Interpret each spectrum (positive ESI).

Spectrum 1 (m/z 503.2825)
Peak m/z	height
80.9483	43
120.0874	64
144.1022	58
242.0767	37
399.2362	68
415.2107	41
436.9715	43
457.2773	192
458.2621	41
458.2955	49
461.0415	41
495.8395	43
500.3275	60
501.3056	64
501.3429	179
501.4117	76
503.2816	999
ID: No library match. Formula: undetermined. Precursor loses CH3NO to 458.2621, CH2O2 to 457.2773. Low-mass fragments fit 144.1022 C7H14NO2+. tR 9.8 min.

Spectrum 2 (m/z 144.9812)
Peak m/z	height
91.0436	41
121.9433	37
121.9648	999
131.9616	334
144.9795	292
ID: Tentative composition C2H7ClO3P+. Some main peaks are unassigned, so the spectrum may be mixed. tR 9.9 min.

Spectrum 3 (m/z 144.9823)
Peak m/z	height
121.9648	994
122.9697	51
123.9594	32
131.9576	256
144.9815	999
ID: Reads as inorganic or metal-containing ion. tR 9.9 min.

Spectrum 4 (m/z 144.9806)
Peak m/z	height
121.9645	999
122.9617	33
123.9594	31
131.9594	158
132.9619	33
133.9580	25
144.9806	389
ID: Reads as inorganic or metal-containing ion. tR 9.9 min.

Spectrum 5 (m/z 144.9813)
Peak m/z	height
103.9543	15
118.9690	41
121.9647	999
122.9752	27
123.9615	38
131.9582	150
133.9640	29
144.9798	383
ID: Reads as inorganic or metal-containing ion. tR 10.0 min.

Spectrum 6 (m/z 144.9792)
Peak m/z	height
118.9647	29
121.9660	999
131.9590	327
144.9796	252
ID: Reads as inorganic or metal-containing ion. tR 10.0 min.

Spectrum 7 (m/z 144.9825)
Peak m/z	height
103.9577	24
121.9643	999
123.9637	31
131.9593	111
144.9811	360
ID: Reads as inorganic or metal-containing ion. tR 10.1 min.

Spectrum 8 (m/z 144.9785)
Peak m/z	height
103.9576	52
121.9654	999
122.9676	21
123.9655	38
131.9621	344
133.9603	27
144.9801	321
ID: Reads as inorganic or metal-containing ion. tR 10.1 min.

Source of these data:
Source: Homo sapiens
MS platform: maXis
Study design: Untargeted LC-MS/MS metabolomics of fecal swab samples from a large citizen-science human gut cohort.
This injection: clinical group: unhealthy (not otherwise specified); material: feces; extract: 90% ethanol, resuspended in 50% methanol
Project: AmericanGut3K dataset
